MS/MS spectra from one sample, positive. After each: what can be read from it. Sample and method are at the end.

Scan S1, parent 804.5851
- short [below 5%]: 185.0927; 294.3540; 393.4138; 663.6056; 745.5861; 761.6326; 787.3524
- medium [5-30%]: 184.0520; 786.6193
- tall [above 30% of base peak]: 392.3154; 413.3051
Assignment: Best ion formula, uncertain: C47H83NO7P+. A better scan would help confirm this. It comes off at 58.7 min.
Peak formulas, by exact mass: 392.3154 C24H42NO3+; 413.3051 C27H41O3+

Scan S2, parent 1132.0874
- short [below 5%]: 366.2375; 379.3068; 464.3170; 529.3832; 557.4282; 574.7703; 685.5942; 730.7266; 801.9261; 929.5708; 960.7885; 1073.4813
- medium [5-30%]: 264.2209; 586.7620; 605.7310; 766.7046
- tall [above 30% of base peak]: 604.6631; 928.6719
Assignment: Best ion formula, uncertain: C72H143N2O6+. Another ion of the same compound would help confirm this. Some main peaks are unassigned, so the spectrum may be mixed. It comes off at 58.6 min.

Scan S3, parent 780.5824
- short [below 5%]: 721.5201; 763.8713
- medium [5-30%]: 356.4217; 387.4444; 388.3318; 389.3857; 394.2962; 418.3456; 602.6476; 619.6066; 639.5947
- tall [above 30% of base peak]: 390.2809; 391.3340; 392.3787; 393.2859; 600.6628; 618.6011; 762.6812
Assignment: Best ion formula, uncertain: C45H83NO7P+. A better scan would help confirm this. It comes off at 58.7 min.

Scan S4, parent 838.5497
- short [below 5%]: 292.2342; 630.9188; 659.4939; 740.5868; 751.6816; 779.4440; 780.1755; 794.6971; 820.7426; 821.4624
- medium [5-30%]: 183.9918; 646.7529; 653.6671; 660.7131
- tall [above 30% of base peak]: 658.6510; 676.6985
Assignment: Best ion formula, uncertain: C46H79NO10P+. What was isolated is the M+2 isotope of that ion. It comes off at 59.0 min.

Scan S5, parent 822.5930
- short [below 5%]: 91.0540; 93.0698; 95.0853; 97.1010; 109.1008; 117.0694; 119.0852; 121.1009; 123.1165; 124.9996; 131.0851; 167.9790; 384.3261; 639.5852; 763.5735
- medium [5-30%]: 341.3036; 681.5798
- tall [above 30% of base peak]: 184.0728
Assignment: Best ion formula, uncertain: C47H85NO8P+. Likely class: Glycerophospholipids. It comes off at 58.8 min.
Peak formulas, by exact mass: 95.0853 C7H11+; 184.0728 C5H15NO4P+; 341.3036 C21H41O3+; 681.5798 C45H77O4+ (loss of C2H8NO4P)

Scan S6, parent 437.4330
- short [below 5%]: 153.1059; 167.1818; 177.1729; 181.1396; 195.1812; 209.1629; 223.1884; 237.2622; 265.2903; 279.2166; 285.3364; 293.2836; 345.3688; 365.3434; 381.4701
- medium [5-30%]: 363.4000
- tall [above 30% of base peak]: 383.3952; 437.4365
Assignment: Best ion formula, uncertain: C29H57O2+. Another ion of the same compound would help confirm this. It comes off at 59.4 min.

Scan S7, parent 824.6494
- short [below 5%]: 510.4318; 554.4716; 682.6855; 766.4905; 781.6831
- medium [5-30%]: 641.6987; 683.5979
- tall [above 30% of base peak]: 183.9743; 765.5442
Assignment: Best ion formula, uncertain: C48H91NO7P+. Some main peaks are unassigned, so the spectrum may be mixed. It comes off at 59.1 min.

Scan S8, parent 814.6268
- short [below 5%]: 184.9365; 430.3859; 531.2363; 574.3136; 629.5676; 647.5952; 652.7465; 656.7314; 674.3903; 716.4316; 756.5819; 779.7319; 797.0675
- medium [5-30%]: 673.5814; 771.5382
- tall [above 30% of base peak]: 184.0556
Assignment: Best ion formula, uncertain: C46H89NO8P+. A better scan would help confirm this. Some main peaks are unassigned, so the spectrum may be mixed. It comes off at 58.6 min.

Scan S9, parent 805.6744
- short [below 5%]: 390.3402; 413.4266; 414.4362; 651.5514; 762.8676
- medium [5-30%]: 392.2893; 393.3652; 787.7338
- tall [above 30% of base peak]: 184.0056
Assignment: Best ion formula, uncertain: C45H94N2O7P+. A better scan would help confirm this. It comes off at 58.6 min.

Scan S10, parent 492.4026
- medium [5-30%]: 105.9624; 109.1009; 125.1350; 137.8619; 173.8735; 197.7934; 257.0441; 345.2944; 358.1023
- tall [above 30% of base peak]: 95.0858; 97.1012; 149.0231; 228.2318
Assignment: Best ion formula, uncertain: C30H54NO4+. It comes off at 59.1 min.
Peak formulas, by exact mass: 95.0858 C7H11+; 97.1012 C7H13+; 109.1009 C8H13+; 149.0231 C8H5O3+; 228.2318 C14H30NO+

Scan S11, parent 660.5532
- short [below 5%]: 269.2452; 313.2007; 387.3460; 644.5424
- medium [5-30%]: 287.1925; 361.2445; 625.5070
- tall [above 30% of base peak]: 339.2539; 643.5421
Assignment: Best ion formula, uncertain: C41H74NO5+. Some main peaks are unassigned, so the spectrum may be mixed. It comes off at 58.9 min.

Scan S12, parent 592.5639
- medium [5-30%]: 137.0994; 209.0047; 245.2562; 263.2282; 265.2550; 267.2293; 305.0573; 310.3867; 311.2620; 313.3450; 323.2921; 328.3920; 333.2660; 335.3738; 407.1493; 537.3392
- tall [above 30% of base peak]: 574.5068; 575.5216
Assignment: Best ion formula, uncertain: C38H74NO3+. A better scan would help confirm this. It comes off at 59.3 min.

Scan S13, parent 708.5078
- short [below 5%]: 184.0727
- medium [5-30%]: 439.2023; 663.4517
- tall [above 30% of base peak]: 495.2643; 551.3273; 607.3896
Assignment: Ranked ion formulas (unconfirmed): C44H71NO4P+ 0.13. It comes off at 59.2 min.

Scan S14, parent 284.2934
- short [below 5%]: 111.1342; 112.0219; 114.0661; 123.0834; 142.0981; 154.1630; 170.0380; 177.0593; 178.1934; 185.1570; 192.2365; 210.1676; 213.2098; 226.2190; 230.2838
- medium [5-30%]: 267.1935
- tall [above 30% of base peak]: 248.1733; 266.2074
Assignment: Best ion formula, uncertain: C18H38NO+. It comes off at 59.0 min.

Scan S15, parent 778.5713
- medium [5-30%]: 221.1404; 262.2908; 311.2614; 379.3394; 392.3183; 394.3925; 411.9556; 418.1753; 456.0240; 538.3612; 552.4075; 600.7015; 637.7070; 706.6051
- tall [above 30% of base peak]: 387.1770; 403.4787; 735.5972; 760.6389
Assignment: Best ion formula, uncertain: C45H81NO7P+. It comes off at 59.2 min.

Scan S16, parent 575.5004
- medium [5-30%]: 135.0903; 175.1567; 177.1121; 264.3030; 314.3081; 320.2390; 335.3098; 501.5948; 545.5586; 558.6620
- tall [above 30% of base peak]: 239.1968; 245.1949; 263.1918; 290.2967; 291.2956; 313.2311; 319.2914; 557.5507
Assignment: Composition C37H67O4+; not identified further. A better scan would help confirm this. Some main peaks are unassigned, so the spectrum may be mixed. It comes off at 59.0 min.

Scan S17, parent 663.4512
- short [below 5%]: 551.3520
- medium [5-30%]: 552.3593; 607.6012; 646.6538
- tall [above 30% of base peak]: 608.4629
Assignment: Composition C42H64O4P+; not identified further. A better scan would help confirm this. Some main peaks are unassigned, so the spectrum may be mixed. It comes off at 59.4 min.

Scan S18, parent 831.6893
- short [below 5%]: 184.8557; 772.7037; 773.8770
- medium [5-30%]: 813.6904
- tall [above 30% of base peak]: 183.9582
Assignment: Best ion formula, uncertain: C47H96N2O7P+. A better scan would help confirm this. It comes off at 58.7 min.

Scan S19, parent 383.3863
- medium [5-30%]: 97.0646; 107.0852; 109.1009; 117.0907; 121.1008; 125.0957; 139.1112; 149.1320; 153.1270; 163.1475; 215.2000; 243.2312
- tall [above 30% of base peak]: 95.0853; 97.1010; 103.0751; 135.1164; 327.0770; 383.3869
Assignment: C25H51O2+; most likely C25H50O2 as [M+H]+. No structure assigned. Likely class: Fatty Acyls. It comes off at 59.4 min.
Peak formulas, by exact mass: 95.0853 C7H11+; 97.0646 C6H9O+; 97.1010 C7H13+; 103.0751 C5H11O2+; 107.0852 C8H11+; 109.1009 C8H13+; 117.0907 C6H13O2+; 121.1008 C9H13+; 125.0957 C8H13O+; 135.1164 C10H15+; 139.1112 C9H15O+; 149.1320 C11H17+; 153.1270 C10H17O+; 163.1475 C12H19+; 215.2000 C13H27O2+ (loss of C12H24); 243.2312 C15H31O2+ (loss of C10H20); 383.3869 precursor
Ranked candidates for C25H50O2 [M+H]+: Methyl tetracosanoate, CCCCCCCCCCCCCCCCCCCCCCCC(=O)OC (38%); other (62%)

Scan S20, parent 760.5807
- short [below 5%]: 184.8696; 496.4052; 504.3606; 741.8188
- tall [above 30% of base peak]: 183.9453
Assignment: Best ion formula, uncertain: C42H83NO8P+. A better scan would help confirm this. Some main peaks are unassigned, so the spectrum may be mixed. It comes off at 59.3 min.

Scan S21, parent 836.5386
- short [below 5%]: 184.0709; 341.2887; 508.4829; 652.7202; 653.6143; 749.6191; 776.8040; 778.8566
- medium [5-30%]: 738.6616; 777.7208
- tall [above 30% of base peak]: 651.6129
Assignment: Composition C46H79NO10P+; not identified further. A better scan would help confirm this. It comes off at 58.8 min.

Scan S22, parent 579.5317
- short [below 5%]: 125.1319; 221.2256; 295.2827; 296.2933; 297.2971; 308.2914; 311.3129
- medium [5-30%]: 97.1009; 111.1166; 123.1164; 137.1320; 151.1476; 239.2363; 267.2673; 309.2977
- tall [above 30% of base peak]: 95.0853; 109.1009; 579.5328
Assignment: Best ion formula, uncertain: C37H71O4+. It comes off at 59.2 min.
Peak formulas, by exact mass: 95.0853 C7H11+; 97.1009 C7H13+; 109.1009 C8H13+; 111.1166 C8H15+; 123.1164 C9H15+; 125.1319 C9H17+; 137.1320 C10H17+; 151.1476 C11H19+; 221.2256 C16H29+; 239.2363 C16H31O+; 267.2673 C18H35O+; 579.5328 precursor

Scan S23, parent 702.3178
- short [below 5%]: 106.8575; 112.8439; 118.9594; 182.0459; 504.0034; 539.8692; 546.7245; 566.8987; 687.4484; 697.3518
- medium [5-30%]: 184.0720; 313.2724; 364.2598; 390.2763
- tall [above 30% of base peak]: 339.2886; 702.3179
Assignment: Ranked ion formulas (unconfirmed): C31H54NNaO13P+ 0.16. It comes off at 59.2 min.

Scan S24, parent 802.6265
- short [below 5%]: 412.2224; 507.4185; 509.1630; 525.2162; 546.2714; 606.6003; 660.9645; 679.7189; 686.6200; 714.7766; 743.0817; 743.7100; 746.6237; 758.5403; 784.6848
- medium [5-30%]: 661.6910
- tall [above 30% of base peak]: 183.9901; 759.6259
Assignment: Best ion formula, uncertain: C45H89NO8P+. A better scan would help confirm this. It comes off at 58.7 min.

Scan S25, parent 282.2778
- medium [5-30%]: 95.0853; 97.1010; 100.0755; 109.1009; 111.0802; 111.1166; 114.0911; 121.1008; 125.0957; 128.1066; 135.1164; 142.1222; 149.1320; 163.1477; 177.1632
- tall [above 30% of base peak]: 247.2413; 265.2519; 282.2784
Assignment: A weak lead: FA 18:1 amide, C18H35NO, [M+H]+. It comes off at 59.3 min.
Peak formulas, by exact mass: 95.0853 C7H11+ (loss of C11H25NO); 97.1010 C7H13+ (loss of C11H23NO); 100.0755 C5H10NO+ (loss of C13H26); 109.1009 C8H13+ (loss of C10H23NO); 111.0802 C7H11O+ (loss of C11H25N); 111.1166 C8H15+ (loss of C10H21NO); 114.0911 C6H12NO+ (loss of C12H24); 121.1008 C9H13+ (loss of C9H23NO); 125.0957 C8H13O+ (loss of C10H23N); 128.1066 C7H14NO+ (loss of C11H22); 135.1164 C10H15+ (loss of C8H21NO); 142.1222 C8H16NO+ (loss of C10H20); 149.1320 C11H17+ (loss of C7H19NO); 247.2413 C18H31+ (loss of H2O + NH3); 265.2519 C18H33O+ (loss of NH3); 282.2784 precursor

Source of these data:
Species: Mus musculus
Instrument: LTQ Orbitrap Velos
Material: brain cortex
Method: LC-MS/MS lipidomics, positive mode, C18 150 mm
Treatment: wild-type West Nile virus
Strain: C57BL/6J
Extract: MPLEx chloroform/methanol, lipid phase
Time: 6 days
Data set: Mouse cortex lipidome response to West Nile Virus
Keywords: omics, lipidomics, WNV
